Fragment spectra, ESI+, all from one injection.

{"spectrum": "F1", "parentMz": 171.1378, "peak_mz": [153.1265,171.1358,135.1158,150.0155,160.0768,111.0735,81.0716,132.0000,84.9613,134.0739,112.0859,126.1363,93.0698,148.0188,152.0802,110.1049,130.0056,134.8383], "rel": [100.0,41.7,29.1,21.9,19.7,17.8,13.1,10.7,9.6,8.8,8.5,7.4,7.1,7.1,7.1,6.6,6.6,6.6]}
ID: [M+H]+ of C10H18O2; a weak lead is gamma-Decalactone, CCCCCCC1CCC(=O)O1 or something close to it. RT = 4.7 min.
Peaks: m/z 171.1358 precursor; m/z 153.1265 C10H17O+ (loss of H2O); m/z 135.1158 C10H15+ (loss of 2 H2O); m/z 93.0698 C7H9+ (loss of C3H10O2)
Chance of each structure for C10H18O2 [M+H]+: delta-Decalactone, CCCCCC1CCCC(=O)O1 (9%); 7-butan-2-yloxepan-2-one, CCC(C)C1CCCCC(=O)O1 (5%); gamma-Decalactone, CCCCCCC1CCC(=O)O1 (3%); something else (83%)

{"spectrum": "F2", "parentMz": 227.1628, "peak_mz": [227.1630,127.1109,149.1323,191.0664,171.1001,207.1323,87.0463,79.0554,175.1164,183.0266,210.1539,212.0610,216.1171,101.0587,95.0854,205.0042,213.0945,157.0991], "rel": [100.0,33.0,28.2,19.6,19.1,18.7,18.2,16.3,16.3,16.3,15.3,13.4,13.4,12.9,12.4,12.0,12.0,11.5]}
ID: Tentative composition C13H23O3+. This spectrum alone may not be enough to confirm it. RT = 5.0 min

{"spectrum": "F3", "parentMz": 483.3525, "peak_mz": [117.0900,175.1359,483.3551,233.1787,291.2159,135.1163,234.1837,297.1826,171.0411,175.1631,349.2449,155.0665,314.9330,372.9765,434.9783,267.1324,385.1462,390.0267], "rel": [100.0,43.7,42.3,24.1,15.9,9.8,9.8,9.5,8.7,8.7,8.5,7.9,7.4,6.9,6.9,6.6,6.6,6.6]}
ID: Likely PPG (8), CC(O)COC(C)COC(C)COC(C)COC(C)COC(C)COC(C)COC(C)CO (C24H50O9, [M+H]+). RT = 4.9 min.
Peaks: m/z 483.3551 precursor; m/z 291.2159 C15H31O5+ (loss of C9H20O4); m/z 135.1163 C10H15+; m/z 117.0900 C6H13O2+
Chance of each structure for C24H50O9 [M+H]+: PPG (8), CC(O)COC(C)COC(C)COC(C)COC(C)COC(C)COC(C)COC(C)CO (83%); something else (17%)

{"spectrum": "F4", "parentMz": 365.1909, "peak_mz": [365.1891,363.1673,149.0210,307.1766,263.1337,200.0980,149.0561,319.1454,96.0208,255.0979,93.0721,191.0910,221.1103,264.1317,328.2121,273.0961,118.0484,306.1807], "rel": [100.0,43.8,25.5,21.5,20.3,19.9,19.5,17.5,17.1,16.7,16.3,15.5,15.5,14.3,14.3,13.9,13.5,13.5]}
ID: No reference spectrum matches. Formula: undetermined. Fragments with one fitting formula: 118.0484 C4H8NO3+. RT = 4.1 min

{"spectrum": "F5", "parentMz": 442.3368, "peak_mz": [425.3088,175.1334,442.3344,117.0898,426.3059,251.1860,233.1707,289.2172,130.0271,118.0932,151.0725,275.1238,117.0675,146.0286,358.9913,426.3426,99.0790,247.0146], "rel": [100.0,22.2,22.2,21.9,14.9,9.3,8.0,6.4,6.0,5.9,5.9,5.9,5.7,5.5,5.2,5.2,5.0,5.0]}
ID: Tentative composition C21H48NO8+. Another ion of the same compound would help confirm this. RT = 4.4 min.
Peaks: m/z 442.3344 precursor; m/z 426.3059 C20H44NO8+ (loss of CH4); m/z 425.3088 C21H45O8+ (loss of NH3); m/z 251.1860 C12H27O5+ (loss of C9H21NO3); m/z 175.1334 C9H19O3+; m/z 117.0898 C6H13O2+; m/z 99.0790 C6H11O+

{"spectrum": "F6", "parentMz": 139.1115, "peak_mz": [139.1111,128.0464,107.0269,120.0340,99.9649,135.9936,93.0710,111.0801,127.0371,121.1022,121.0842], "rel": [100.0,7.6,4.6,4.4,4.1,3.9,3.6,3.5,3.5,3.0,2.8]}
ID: Ion C9H15O+, likely [M+H]+ of C9H14O; structure open. RT = 3.9 min

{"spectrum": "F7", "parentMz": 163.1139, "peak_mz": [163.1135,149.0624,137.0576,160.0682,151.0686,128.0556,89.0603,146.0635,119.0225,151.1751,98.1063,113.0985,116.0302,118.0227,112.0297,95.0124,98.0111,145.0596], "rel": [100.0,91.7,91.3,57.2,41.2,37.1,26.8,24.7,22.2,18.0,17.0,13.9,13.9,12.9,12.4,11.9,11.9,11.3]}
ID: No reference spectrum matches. Formula: undetermined. RT = 3.8 min

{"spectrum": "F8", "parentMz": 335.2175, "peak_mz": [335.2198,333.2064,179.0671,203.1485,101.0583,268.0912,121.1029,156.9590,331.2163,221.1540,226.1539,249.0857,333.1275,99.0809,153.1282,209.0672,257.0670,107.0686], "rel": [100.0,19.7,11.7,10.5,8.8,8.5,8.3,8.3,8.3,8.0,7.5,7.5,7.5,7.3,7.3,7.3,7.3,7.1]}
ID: Tentative composition C18H32NaO4+. This spectrum alone may not be enough to confirm it. RT = 4.5 min

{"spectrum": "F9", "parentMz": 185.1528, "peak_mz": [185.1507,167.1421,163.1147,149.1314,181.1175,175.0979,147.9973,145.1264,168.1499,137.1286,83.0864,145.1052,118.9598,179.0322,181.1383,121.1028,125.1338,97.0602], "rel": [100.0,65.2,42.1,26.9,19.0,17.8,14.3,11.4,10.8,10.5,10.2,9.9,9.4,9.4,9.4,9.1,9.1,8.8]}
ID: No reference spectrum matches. Formula: undetermined. Mass differences fit H2O to 167.1421, 2 H2O to 149.1314. Fragments with one fitting formula: 83.0864 C6H11+. RT = 5.4 min

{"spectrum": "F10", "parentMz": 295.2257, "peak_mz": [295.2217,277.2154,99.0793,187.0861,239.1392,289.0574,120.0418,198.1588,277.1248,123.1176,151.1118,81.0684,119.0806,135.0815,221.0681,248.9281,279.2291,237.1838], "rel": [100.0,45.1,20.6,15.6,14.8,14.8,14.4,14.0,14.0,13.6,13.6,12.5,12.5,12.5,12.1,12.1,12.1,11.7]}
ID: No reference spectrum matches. Formula: undetermined. Mass differences fit H2O to 277.2154. Fragments with one fitting formula: 123.1176 C9H15+. RT = 5.3 min

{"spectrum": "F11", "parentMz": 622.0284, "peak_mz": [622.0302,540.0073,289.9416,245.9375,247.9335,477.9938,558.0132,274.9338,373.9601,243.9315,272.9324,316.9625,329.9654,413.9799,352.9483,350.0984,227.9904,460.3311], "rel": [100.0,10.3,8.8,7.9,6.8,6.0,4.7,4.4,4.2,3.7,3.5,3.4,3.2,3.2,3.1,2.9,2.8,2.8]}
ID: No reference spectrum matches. Formula: undetermined. Mass differences fit CH2O2 + H2O to 558.0132. RT = 4.0 min

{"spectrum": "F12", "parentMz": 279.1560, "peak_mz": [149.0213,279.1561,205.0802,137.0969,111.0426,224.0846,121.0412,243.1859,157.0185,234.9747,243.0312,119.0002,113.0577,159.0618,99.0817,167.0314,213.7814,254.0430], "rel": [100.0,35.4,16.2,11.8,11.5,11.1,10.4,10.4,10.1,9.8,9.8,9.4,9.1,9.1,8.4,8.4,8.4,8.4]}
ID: Tentative composition C14H24NaO4+. RT = 4.4 min.
Peaks: m/z 279.1561 precursor; m/z 167.0314 C6H8NaO4+ (loss of C8H16); m/z 159.0618 C5H12NaO4+ (loss of C9H12); m/z 149.0213 C6H6NaO3+ (loss of C8H18O); m/z 137.0969 C9H13O+ (loss of C5H11NaO3); m/z 113.0577 C4H10NaO2+ (loss of C10H14O2)

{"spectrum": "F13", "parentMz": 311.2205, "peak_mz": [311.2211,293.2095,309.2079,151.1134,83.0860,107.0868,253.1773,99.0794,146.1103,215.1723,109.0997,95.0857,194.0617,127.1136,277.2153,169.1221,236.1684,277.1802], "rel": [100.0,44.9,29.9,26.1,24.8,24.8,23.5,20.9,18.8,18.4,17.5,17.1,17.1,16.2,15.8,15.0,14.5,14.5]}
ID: Tentative composition C18H31O4+. RT = 5.4 min

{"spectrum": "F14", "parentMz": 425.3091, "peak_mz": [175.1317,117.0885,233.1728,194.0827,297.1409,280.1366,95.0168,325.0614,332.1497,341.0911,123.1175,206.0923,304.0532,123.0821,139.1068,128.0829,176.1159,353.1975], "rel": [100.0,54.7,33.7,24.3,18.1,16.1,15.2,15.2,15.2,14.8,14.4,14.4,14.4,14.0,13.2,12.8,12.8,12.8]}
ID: Likely PPG (7), CC(O)COC(C)COC(C)COC(C)COC(C)COC(C)COC(C)CO (C21H44O8, [M+H]+). Much of the strong signal is not assigned to this ion. RT = 4.3 min

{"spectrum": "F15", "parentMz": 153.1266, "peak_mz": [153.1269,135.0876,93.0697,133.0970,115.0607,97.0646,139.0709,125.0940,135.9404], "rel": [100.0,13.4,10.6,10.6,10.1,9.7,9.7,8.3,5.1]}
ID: The ion is C10H17O+. A better scan would help confirm this. RT = 4.7 min

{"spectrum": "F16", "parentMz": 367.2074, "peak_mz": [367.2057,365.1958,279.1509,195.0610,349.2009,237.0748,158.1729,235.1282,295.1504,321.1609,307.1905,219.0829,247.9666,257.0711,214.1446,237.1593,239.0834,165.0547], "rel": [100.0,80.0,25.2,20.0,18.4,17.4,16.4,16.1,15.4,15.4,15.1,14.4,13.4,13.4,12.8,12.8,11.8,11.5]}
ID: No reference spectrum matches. Formula: undetermined. RT = 3.9 min

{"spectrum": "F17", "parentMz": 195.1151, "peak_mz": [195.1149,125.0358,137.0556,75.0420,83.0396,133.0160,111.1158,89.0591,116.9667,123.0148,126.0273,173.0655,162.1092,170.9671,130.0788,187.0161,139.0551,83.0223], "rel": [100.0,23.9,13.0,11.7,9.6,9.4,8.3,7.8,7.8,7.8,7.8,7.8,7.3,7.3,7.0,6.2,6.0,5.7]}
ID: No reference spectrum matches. Formula: undetermined. Fragments with one fitting formula: 89.0591 C4H9O2+. RT = 4.0 min

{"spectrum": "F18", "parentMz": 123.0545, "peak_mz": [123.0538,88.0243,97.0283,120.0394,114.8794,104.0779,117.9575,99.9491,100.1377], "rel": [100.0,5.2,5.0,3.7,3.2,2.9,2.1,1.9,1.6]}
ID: Tentative composition C6H7N2O+. A better scan would help confirm this. RT = 4.9 min

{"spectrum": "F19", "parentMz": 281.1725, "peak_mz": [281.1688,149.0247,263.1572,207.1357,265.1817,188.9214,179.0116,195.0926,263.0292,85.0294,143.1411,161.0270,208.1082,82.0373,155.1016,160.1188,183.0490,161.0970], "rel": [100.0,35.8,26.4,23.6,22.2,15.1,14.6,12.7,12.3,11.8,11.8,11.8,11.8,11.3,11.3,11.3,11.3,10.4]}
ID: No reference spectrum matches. Formula: undetermined. Fragments with one fitting formula: 85.0294 C4H5O2+. RT = 4.8 min

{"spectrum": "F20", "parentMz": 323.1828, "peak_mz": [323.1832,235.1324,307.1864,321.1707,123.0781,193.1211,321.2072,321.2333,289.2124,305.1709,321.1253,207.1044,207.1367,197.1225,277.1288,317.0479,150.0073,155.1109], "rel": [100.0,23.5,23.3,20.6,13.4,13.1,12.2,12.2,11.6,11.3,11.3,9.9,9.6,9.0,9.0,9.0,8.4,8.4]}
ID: Tentative composition C18H27O5+. This spectrum alone may not be enough to confirm it. RT = 4.3 min

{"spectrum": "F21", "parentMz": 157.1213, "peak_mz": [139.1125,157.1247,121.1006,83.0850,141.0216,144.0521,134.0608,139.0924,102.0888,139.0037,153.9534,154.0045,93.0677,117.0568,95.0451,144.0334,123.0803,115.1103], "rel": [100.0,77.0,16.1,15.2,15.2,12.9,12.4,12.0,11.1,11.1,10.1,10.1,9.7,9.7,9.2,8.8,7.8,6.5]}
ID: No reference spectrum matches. Formula: undetermined. Mass differences fit 2 H2O to 121.1006. Fragments with one fitting formula: 139.1125 C9H15O+, 83.0850 C6H11+. RT = 3.9 min

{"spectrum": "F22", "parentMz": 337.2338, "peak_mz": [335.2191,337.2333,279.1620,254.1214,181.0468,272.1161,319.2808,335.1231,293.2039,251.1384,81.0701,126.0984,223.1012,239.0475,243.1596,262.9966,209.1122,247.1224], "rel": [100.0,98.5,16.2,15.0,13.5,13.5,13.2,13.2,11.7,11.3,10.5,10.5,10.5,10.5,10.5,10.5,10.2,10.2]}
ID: Tentative composition C18H34NaO4+. This spectrum alone may not be enough to confirm it. RT = 4.6 min

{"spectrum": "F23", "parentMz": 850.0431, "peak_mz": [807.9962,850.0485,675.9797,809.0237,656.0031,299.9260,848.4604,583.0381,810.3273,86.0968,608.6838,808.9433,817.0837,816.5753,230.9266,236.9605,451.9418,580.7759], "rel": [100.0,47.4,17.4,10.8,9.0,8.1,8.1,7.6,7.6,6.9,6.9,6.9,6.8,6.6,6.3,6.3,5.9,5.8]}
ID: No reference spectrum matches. Formula: undetermined. Mass differences fit C3H6 to 807.9962. Fragments with one fitting formula: 86.0968 C5H12N+. RT = 4.2 min

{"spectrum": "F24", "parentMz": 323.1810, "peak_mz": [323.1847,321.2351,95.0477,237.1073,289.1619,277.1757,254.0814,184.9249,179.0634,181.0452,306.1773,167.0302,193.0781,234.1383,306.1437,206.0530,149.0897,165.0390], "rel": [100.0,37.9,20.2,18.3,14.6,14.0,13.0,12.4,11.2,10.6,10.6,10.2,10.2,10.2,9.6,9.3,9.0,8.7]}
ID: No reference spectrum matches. Formula: undetermined. Mass differences fit CH2O2 to 277.1757. RT = 4.8 min

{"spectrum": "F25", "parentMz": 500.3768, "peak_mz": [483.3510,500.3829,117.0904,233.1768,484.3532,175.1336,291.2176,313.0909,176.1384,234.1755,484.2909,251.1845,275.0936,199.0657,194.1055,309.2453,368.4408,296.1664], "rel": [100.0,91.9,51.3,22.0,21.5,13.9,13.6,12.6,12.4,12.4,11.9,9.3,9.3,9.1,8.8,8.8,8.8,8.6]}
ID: Tentative composition C24H54NO9+. Another ion of the same compound would help confirm this. RT = 4.9 min.
Peaks: m/z 500.3829 precursor; m/z 483.3510 C24H51O9+ (loss of NH3); m/z 251.1845 C12H27O5+; m/z 175.1336 C9H19O3+; m/z 117.0904 C6H13O2+

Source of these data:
Mass spectrometer: maXis
Run type: blank
Study: CalTech murine model autism study
